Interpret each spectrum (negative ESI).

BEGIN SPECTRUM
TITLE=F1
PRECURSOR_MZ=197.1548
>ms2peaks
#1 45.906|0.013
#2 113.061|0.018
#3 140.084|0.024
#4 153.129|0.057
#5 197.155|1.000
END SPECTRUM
Ion C12H21O2-, likely [M-H]- of C12H22O2; structure open. (p = 0.79). RT = 0.9 min Collision energy 77.
Ranked candidates for C12H22O2 [M-H]-: 4-pentylcyclohexane-1-carboxylic acid, CCCCCC1CCC(C(=O)O)CC1 7%; 5-ethyl-2-methylnon-2-enoic acid, CCCCC(CC)CC=C(C)C(=O)O 3%; not listed 90%

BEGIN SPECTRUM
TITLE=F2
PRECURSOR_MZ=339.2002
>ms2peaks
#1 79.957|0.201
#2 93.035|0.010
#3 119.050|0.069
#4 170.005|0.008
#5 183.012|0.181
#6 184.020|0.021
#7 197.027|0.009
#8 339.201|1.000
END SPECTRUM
Reads as calcium adduct ion (CaC13H35N2O3S-). (p = 0.50). RT = 0.9 min Collision energy 77.

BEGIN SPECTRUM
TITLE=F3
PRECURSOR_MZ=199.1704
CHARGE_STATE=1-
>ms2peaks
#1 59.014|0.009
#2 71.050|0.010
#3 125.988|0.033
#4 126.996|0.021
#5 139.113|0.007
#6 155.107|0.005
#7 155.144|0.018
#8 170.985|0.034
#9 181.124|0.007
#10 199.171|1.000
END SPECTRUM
Composition C12H23O2-; not identified further. RT = 0.9 min Collision energy 77.

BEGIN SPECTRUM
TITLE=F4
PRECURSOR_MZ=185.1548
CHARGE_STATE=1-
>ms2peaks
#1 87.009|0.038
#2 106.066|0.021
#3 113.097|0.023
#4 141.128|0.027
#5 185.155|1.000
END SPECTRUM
Ion C11H21O2-, likely [M-H]- of C11H22O2; structure open. RT = 0.9 min Collision energy 77.

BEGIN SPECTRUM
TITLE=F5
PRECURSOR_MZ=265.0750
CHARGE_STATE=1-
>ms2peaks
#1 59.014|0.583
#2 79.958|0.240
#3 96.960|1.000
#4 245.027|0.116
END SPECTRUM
Best ion formula, uncertain: C10H17O6S-. (p = 0.72). RT = 0.9 min Collision energy 77.

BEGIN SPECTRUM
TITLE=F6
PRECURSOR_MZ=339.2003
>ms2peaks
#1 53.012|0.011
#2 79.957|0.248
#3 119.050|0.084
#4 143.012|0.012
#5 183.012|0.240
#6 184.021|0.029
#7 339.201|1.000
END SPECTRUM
Reads as calcium adduct ion (CaC13H35N2O3S-). (p = 0.50). RT = 1.0 min Collision energy 77.

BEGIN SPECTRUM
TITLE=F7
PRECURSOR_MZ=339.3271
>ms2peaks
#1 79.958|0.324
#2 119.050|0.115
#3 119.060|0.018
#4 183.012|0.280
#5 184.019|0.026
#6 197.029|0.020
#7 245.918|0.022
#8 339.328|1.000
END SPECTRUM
Best ion formula, uncertain: C22H43O2-. RT = 1.0 min Collision energy 77.

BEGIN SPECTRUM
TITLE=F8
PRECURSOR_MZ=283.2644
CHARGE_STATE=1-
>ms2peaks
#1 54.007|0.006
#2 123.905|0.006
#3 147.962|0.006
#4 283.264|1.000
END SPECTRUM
Composition C18H35O2-; not identified further. RT = 1.0 min Collision energy 77.

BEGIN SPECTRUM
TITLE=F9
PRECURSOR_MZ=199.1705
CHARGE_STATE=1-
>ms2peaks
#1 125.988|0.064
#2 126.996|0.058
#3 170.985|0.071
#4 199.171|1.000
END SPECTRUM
Composition C12H23O2-; not identified further. RT = 1.0 min Collision energy 77.

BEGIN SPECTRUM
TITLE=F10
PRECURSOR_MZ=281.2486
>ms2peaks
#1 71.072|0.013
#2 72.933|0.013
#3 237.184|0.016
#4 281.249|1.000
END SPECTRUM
Best ion formula, uncertain: C18H33O2-. Possibly formed in the source. RT = 1.0 min Collision energy 77.

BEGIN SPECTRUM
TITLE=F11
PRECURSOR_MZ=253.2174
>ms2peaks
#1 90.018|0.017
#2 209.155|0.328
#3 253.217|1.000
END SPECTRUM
Ion C16H29O2-, likely [M-H]- of C16H30O2; structure open. A better scan would help confirm this. (p = 0.73). RT = 1.0 min Collision energy 77.

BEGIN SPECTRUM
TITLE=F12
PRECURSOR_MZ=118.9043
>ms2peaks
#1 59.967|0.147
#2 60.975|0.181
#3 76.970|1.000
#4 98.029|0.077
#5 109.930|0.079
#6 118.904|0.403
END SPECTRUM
Likely inorganic or metal-containing ion. (p = 0.80). RT = 1.0 min Collision energy 77.

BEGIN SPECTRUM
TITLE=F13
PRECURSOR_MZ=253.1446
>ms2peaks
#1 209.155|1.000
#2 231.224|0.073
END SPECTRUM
Losses from the precursor: CO2 to 209.155. Ion C14H21O4-, likely [M-H]- of C14H22O4; structure open. A better scan would help confirm this. (p = 0.73) The spectrum may be mixed. RT = 1.0 min Collision energy 77.
Ranked candidates for C14H22O4 [M-H]-: C=C1C(=O)OC(CCCCCCCC)C1C(=O)O 32%; not listed 68%

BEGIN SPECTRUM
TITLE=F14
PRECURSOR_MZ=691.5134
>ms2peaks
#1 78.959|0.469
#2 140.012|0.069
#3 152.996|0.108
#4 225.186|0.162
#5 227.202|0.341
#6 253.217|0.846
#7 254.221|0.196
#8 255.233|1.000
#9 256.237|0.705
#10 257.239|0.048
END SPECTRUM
Probably PE 32:0, C37H74NO8P, as [M-H]-. The selected precursor is its M+1 isotope peak. (p = 0.74) The spectrum may be mixed. RT = 1.0 min Collision energy 77.

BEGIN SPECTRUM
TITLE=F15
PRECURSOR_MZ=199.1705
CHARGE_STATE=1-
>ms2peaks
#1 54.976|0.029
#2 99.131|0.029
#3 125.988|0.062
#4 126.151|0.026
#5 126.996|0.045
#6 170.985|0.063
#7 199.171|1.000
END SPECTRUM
Composition C12H23O2-; not identified further. RT = 1.0 min Collision energy 77.

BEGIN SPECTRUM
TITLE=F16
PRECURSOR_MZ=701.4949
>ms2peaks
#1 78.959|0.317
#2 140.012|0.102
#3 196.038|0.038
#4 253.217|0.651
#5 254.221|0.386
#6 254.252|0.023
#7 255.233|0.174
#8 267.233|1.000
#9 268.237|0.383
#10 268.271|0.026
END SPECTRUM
Best ion formula, uncertain: C38H71NO8P-. RT = 1.1 min Collision energy 77.

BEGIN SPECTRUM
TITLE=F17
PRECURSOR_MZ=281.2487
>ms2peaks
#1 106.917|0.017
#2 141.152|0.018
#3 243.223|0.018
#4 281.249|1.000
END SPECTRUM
Composition C18H33O2-; not identified further. Possibly formed in the source. RT = 1.1 min Collision energy 77.

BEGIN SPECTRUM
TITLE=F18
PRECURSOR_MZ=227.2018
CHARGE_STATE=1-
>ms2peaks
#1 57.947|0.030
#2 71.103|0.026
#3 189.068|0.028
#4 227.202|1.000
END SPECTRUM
Composition C14H27O2-; not identified further. Possibly formed in the source. RT = 1.1 min Collision energy 77.

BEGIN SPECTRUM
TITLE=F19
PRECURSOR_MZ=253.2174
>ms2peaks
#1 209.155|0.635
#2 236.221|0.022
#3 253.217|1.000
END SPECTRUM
Ion C16H29O2-, likely [M-H]- of C16H30O2; structure open. A better scan would help confirm this. (p = 0.73). RT = 1.1 min Collision energy 77.

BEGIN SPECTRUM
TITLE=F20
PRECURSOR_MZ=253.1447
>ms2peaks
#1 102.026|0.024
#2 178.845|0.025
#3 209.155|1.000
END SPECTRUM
Losses from the precursor: CO2 to 209.155. Ion C14H21O4-, likely [M-H]- of C14H22O4; structure open. (p = 0.84). RT = 1.1 min Collision energy 77.
Ranked candidates for C14H22O4 [M-H]-: C=C1C(=O)OC(CCCCCCCC)C1C(=O)O 37%; 4-methyl-2-octyl-5-oxo-2H-furan-3-carboxylic acid, CCCCCCCCC1OC(=O)C(C)=C1C(=O)O 4%; not listed 59%

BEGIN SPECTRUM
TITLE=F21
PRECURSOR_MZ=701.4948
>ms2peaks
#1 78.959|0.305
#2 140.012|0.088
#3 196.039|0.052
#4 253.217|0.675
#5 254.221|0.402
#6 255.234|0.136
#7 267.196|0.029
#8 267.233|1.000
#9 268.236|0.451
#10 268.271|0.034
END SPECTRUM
Best ion formula, uncertain: C38H71NO8P-. RT = 1.1 min Collision energy 77.

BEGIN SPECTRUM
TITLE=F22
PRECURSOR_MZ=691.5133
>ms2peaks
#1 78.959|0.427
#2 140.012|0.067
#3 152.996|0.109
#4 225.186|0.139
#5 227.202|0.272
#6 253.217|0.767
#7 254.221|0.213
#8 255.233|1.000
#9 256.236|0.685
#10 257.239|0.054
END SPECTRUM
Probably PE 32:0, C37H74NO8P, as [M-H]-. The selected precursor is its M+1 isotope peak. (p = 0.77) The spectrum may be mixed. RT = 1.1 min Collision energy 77.

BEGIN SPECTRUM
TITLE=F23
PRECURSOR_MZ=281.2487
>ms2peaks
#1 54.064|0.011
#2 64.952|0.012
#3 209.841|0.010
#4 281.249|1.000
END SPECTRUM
Composition C18H33O2-; not identified further. Possibly formed in the source. RT = 1.1 min Collision energy 77.

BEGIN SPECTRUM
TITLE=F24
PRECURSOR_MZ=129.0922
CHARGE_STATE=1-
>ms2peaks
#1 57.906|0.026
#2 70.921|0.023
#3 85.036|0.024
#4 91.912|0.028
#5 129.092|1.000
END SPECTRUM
Composition C7H13O2-; not identified further. RT = 1.1 min Collision energy 77.

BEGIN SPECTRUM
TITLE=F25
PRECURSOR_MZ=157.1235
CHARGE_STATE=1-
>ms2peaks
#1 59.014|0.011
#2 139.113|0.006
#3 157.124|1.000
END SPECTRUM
Losses from the precursor: H2O to 139.113. Ion C9H17O2-, likely [M-H]- of C9H18O2; structure open. A better scan would help confirm this. (p = 0.78). RT = 1.1 min Collision energy 77.
Ranked candidates for C9H18O2 [M-H]-: Heptyl acetate, CCCCCCCOC(C)=O 26%; not listed 74%

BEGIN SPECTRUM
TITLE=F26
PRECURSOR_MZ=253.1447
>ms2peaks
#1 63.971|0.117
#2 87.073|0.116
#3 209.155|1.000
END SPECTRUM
Losses from the precursor: CO2 to 209.155. Ion C14H21O4-, likely [M-H]- of C14H22O4; structure open. (p = 0.83) The spectrum may be mixed. RT = 1.2 min Collision energy 77.
Ranked candidates for C14H22O4 [M-H]-: C=C1C(=O)OC(CCCCCCCC)C1C(=O)O 37%; 4-methyl-2-octyl-5-oxo-2H-furan-3-carboxylic acid, CCCCCCCCC1OC(=O)C(C)=C1C(=O)O 4%; not listed 59%

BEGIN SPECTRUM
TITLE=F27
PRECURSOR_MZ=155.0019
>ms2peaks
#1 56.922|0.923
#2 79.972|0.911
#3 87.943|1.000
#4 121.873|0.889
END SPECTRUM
Likely inorganic or metal-containing ion. (p = 0.65). RT = 1.2 min Collision energy 77.

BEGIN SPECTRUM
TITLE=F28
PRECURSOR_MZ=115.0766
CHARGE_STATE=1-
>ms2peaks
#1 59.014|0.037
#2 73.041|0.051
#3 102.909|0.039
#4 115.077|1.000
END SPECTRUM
Losses from the precursor: C4H8 to 59.014. Ion C6H11O2-, likely [M-H]- of C6H12O2; structure open. RT = 1.2 min Collision energy 77.

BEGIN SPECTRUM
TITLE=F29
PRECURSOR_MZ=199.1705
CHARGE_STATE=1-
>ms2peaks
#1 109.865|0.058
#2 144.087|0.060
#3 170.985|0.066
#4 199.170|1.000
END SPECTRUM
Composition C12H23O2-; not identified further. RT = 1.2 min Collision energy 77.

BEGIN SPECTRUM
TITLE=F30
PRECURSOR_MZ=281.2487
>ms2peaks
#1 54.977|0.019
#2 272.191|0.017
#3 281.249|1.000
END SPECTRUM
Best ion formula, uncertain: C18H33O2-. A better scan would help confirm this. RT = 1.2 min Collision energy 77.

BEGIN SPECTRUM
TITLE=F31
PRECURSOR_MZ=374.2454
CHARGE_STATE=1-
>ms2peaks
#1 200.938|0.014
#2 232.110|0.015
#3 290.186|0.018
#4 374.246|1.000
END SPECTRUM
Best ion formula, uncertain: C21H32N3O3-. (p = 0.55). RT = 1.2 min Collision energy 77.
Ranked candidates for C21H33N3O3 [M-H]-: CC(C)(C)C(=O)Nc1cc(NC(=O)C(C)(C)C)cc(NC(=O)C(C)(C)C)c1 28%; N-tert-butyl-3,5-bis(3-methylbutanoylamino)benzamide, CC(C)CC(=O)Nc1cc(NC(=O)CC(C)C)cc(C(=O)NC(C)(C)C)c1 5%; CC(C)CC(=O)Nc1cc(NC(=O)C(C)(C)C)cc(NC(=O)C(C)(C)C)c1 4%; not listed 63%

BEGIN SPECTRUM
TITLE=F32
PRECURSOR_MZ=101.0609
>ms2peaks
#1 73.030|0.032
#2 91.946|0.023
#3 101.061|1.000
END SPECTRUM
Losses from the precursor: C2H4 to 73.030. Ion C5H9O2-, likely [M-H]- of C5H10O2; structure open. A better scan would help confirm this. (p = 0.90). RT = 1.2 min Collision energy 77.
Ranked candidates for C5H10O2 [M-H]-: Ethyl propionate, CCOC(=O)CC 38%; 2-methylbutanoate, CCC(C)C(=O)O 5%; Propyl acetate, CCCOC(C)=O 4%; Butyl formate, CCCCOC=O 3%; not listed 50%

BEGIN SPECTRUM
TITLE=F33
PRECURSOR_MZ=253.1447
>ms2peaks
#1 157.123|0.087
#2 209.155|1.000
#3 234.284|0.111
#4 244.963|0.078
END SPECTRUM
Losses from the precursor: CO2 to 209.155. Ion C14H21O4-, likely [M-H]- of C14H22O4; structure open. (p = 0.83) The spectrum may be mixed. RT = 1.2 min Collision energy 77.
Ranked candidates for C14H22O4 [M-H]-: C=C1C(=O)OC(CCCCCCCC)C1C(=O)O 37%; 4-methyl-2-octyl-5-oxo-2H-furan-3-carboxylic acid, CCCCCCCCC1OC(=O)C(C)=C1C(=O)O 3%; not listed 60%

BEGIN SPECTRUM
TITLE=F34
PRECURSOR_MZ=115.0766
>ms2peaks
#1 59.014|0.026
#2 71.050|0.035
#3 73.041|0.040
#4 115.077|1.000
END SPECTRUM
Losses from the precursor: C4H8 to 59.014. Ion C6H11O2-, likely [M-H]- of C6H12O2; structure open. (p = 1.00). RT = 1.2 min Collision energy 77.
Ranked candidates for C6H12O2 [M-H]-: hexanoate, CCCCCC(=O)O 22%; 2-ethylbutyric acid, CCC(CC)C(=O)O 11%; 4-Methylvaleric acid, CC(C)CCC(=O)O 10%; Cyclohexane-1,2-diol, OC1CCCCC1O 5%; Methyl pentanoate, CCCCC(=O)OC 4%; not listed 48%

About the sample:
Organism or sample type: Escherichia coli
MS platform: Thermo Orbitrap Exploris 240
This injection: strain: clinical isolate; material: bacterial cell pellet; dose: 4x MIC; time: 2 h; sample source: E coli bacteria medium supernatant; timepoint: 2h
Data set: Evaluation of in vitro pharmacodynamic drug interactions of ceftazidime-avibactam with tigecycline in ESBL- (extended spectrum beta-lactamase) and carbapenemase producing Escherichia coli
